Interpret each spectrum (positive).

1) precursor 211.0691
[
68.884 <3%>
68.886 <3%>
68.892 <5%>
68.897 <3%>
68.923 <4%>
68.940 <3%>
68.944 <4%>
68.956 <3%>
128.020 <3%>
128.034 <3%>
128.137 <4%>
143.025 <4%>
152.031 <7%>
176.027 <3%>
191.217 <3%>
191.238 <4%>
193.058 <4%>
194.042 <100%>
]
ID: Losses from the precursor: NH3 to 194.042. Formula candidates: C7H12N2NaO4+ (score 0.31, explains 39%). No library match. Retention 63 s.

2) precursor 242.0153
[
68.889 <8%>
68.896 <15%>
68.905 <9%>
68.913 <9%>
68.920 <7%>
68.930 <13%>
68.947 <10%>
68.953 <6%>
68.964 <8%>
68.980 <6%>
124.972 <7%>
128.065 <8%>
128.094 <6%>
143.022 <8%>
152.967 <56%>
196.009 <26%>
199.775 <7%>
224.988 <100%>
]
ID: Losses from the precursor: NH3 to 224.988, CH2O2 to 196.009. Formula candidates: C6H12NO5S2+ (score 0.44, explains 36%). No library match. Retention 73 s.

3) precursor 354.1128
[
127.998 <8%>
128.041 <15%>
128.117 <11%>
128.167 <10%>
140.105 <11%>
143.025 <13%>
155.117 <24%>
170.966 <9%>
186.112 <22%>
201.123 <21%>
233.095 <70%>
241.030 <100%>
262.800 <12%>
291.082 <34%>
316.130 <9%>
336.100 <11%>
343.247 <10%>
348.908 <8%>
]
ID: No confident formula. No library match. Retention 115 s.

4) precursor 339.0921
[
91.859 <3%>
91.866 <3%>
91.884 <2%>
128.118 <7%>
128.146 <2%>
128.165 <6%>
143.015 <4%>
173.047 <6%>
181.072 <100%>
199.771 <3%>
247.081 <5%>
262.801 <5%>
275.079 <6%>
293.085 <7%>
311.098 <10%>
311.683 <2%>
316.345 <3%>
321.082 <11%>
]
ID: Losses from the precursor: H2O to 321.082. Formula candidates: C13H15N4O7+ (score 0.09, explains 43%). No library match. Retention 148 s.

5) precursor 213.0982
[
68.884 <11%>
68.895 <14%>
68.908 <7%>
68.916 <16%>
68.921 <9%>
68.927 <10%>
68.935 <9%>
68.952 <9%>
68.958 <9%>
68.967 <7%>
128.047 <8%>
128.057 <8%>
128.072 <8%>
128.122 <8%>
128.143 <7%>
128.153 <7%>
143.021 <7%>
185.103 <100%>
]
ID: Losses from the precursor: CO to 185.103. No confident formula. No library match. Retention 161 s.

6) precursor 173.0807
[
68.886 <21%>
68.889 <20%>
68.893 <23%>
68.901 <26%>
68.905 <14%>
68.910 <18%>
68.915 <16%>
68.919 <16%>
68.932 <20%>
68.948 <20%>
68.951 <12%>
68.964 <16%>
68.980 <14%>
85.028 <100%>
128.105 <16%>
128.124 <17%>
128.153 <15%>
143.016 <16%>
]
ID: Ion formula C8H13O4+; adduct and structure open. Some main peaks are unassigned, so the spectrum may be mixed. Retention 173 s.

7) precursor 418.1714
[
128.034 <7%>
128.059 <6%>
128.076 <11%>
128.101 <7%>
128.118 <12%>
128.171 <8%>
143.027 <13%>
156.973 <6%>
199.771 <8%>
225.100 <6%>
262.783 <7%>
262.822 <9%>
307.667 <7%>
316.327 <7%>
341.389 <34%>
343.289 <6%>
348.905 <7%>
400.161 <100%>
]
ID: Losses from the precursor: H2O to 400.161. No confident formula. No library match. Retention 177 s.

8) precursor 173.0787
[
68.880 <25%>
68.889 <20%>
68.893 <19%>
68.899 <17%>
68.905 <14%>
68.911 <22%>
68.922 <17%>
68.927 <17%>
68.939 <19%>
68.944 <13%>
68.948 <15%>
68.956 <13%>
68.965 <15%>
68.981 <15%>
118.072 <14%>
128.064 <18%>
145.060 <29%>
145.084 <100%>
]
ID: Losses from the precursor: CO to 145.084. No confident formula. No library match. Retention 220 s.

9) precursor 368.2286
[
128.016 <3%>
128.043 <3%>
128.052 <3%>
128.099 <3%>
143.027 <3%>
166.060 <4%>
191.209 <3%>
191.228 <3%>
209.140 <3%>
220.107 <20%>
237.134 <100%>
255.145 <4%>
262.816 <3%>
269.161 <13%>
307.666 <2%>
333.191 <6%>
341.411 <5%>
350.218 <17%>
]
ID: [M+H]+ of C17H29N5O4; a weak lead is CC(C)CC(NC(=O)C(Cc1cnc[nH]1)NC(=O)C(N)C(C)C)C(=O)O or something close to it. Retention 242 s.
Peak formulas, by exact mass: 350.218 C17H28N5O3+ (H2O lost); 333.191 C17H25N4O3+ (H2O + NH3 lost); 269.161 C12H21N4O3+ (C5H9NO lost); 255.145 C11H19N4O3+; 237.134 C11H17N4O2+; 220.107 C11H14N3O2+

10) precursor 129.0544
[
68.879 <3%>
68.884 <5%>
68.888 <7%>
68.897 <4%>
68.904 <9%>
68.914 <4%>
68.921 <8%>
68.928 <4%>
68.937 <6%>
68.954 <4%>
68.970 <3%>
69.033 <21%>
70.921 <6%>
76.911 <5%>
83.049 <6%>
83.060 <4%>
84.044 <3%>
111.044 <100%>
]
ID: C6H9O3+; most likely C6H8O3 as [M+H]+. No structure assigned. Retention 244 s.
Peak formulas, by exact mass: 111.044 C6H7O2+ (H2O lost); 83.049 C5H7O+ (CH2O2 lost); 69.033 C4H5O+ (C2H4O2 lost)

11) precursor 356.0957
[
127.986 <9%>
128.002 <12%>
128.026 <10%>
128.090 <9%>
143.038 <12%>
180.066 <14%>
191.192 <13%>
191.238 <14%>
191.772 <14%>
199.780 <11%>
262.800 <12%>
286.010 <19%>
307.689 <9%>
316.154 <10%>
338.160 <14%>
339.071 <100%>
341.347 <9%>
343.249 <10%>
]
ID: Formula candidates: C15H17F2N3O3P+ (score 0.19, explains 36%). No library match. Retention 252 s.

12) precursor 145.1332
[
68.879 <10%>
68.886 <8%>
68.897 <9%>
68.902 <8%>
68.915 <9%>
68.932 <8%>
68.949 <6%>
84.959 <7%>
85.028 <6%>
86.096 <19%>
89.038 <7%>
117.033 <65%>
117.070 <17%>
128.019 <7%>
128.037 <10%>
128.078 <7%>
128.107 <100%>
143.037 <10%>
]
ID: C7H17N2O+; most likely C7H16N2O as [M+H]+. No structure assigned. Retention 258 s.
Peak formulas, by exact mass: 128.107 C7H14NO+ (NH3 lost); 86.096 C5H12N+ (C2H5NO lost)

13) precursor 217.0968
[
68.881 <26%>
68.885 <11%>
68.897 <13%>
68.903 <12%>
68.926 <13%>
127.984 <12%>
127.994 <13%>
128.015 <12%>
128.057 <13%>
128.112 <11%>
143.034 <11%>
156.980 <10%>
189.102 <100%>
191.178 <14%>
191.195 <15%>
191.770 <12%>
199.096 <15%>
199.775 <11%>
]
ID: C12H13N2O2+; most likely C12H12N2O2 as [M+H]+. No structure assigned. Some main peaks are unassigned, so the spectrum may be mixed. Retention 269 s.

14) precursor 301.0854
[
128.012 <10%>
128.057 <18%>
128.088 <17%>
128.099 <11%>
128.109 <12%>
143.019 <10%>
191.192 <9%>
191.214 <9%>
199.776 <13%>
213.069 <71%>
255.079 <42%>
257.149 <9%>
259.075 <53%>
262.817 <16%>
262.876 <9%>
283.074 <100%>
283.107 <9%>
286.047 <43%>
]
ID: Best ion formula, uncertain: C20H13O3+. A better scan would help confirm this. Retention 280 s.
Peak formulas, by exact mass: 283.074 C20H11O2+ (H2O lost); 259.075 C18H11O2+ (C2H2O lost); 255.079 C19H11O+ (CH2O2 lost); 213.069 C17H9+ (C3H4O3 lost)

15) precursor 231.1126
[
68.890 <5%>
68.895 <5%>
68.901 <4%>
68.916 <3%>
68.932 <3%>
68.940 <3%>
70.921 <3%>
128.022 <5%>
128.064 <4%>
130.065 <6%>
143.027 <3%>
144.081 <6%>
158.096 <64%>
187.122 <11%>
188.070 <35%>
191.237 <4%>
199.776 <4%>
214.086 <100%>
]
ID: [M+H]+ of C13H14N2O2; best candidate, uncertain: Tetrahydroharman-3-carboxylic acid, CC1NC(C(=O)O)Cc2c1[nH]c1ccccc21. Retention 288 s.
Possible structures for C13H14N2O2 [M+H]+ (probability): Tetrahydroharman-3-carboxylic acid, CC1NC(C(=O)O)Cc2c1[nH]c1ccccc21, p=57%; CC1c2c([nH]c3ccccc23)CNC1C(=O)O, p=13%; not listed, p=30%
Peak formulas, by exact mass: 214.086 C13H12NO2+ (NH3 lost); 188.070 C11H10NO2+ (C2H5N lost); 187.122 C12H15N2+ (CO2 lost); 158.096 C11H12N+ (C2H3NO2 lost); 144.081 C10H10N+ (C3H5NO2 lost); 130.065 C9H8N+

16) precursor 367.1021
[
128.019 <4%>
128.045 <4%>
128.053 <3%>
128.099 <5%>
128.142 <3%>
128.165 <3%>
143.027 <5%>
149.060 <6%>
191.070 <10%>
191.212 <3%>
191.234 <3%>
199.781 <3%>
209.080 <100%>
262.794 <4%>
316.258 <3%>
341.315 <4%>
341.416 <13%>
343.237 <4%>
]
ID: Best ion formula, uncertain: C17H19O9+. Retention 293 s.
Peak formulas, by exact mass: 209.080 C11H13O4+; 191.070 C11H11O3+; 149.060 C9H9O2+

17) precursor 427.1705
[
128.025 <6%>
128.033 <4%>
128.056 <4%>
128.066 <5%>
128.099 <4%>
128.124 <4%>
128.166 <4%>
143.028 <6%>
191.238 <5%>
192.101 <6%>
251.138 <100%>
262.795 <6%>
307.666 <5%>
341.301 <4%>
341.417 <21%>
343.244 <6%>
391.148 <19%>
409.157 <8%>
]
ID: Best ion formula, uncertain: C19H27N2O9+. Retention 314 s.
Peak formulas, by exact mass: 391.148 C19H23N2O7+ (2 H2O lost); 251.138 C13H19N2O3+; 192.101 C11H14NO2+; 128.033 C5H6NO3+

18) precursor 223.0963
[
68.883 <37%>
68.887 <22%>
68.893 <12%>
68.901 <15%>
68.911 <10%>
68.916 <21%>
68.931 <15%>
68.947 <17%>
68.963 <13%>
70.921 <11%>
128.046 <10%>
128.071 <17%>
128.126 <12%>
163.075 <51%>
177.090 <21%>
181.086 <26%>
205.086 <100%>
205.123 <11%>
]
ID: Ion formula C12H15O4+; adduct and structure open. Some main peaks are unassigned, so the spectrum may be mixed. Retention 315 s.

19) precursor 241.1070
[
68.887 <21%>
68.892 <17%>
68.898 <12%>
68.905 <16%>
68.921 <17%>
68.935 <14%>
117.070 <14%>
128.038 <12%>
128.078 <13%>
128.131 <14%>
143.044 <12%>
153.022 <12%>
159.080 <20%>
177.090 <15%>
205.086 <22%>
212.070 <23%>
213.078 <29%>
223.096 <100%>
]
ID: Ion formula C12H17O5+; adduct and structure open. Some main peaks are unassigned, so the spectrum may be mixed. Retention 326 s.

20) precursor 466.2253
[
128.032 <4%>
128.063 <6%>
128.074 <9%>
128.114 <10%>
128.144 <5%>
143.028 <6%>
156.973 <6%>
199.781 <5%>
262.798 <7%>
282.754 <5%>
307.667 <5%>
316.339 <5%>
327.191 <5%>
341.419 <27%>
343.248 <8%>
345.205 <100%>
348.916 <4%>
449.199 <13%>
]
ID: Best ion formula, uncertain: C24H36NO6S+. Retention 334 s.
Peak formulas, by exact mass: 449.199 C24H33O6S+ (NH3 lost); 345.205 C21H29O4+; 128.144 C8H18N+

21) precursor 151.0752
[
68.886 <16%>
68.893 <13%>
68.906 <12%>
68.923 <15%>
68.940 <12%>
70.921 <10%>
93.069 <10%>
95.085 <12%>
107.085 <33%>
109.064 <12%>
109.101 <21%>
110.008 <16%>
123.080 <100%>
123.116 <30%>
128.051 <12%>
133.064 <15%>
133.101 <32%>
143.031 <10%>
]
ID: Ion formula C9H11O2+; adduct and structure open. A better scan would help confirm this. Some main peaks are unassigned, so the spectrum may be mixed. Retention 355 s.

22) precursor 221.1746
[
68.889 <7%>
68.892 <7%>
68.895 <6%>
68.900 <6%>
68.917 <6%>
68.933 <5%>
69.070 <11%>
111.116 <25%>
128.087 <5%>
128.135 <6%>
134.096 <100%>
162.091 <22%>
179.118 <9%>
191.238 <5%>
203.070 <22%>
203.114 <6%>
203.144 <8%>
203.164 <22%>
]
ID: Best ion formula, uncertain: C11H25O4+. Some main peaks are unassigned, so the spectrum may be mixed. Retention 368 s.

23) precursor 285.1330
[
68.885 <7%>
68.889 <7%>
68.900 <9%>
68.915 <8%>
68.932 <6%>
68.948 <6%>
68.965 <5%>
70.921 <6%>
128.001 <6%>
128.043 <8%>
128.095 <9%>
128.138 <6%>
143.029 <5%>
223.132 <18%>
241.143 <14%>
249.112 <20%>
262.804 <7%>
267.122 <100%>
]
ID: C14H21O6+; most likely C14H20O6 as [M+H]+. No structure assigned. Retention 373 s.
Peak formulas, by exact mass: 267.122 C14H19O5+ (H2O lost); 249.112 C14H17O4+ (2 H2O lost); 241.143 C13H21O4+ (CO2 lost); 223.132 C13H19O3+ (CH2O3 lost)

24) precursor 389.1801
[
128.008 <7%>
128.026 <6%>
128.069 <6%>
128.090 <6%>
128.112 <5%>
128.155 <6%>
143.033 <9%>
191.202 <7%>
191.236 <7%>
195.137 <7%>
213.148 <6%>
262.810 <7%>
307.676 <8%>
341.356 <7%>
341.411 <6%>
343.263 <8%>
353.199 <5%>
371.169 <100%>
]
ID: Best ion formula, uncertain: C18H29O9+. Another ion of the same compound would help confirm this. Retention 388 s.
Peak formulas, by exact mass: 371.169 C18H27O8+ (H2O lost); 213.148 C12H21O3+; 195.137 C12H19O2+

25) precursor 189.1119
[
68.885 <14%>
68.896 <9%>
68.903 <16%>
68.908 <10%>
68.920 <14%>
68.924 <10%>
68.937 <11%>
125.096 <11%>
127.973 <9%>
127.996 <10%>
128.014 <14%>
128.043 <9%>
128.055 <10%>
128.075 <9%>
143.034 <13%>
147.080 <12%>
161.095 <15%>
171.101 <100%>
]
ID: C9H17O4+; most likely C9H16O4 as [M+H]+. No structure assigned. Some main peaks are unassigned, so the spectrum may be mixed. Retention 394 s.

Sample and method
Organism: Homo sapiens
Mass spectrometer: LTQ Orbitrap
Treatment: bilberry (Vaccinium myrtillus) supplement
Method: positive ionization, DDA, LTQ Orbitrap
Time: 120 min
Material: urine
Data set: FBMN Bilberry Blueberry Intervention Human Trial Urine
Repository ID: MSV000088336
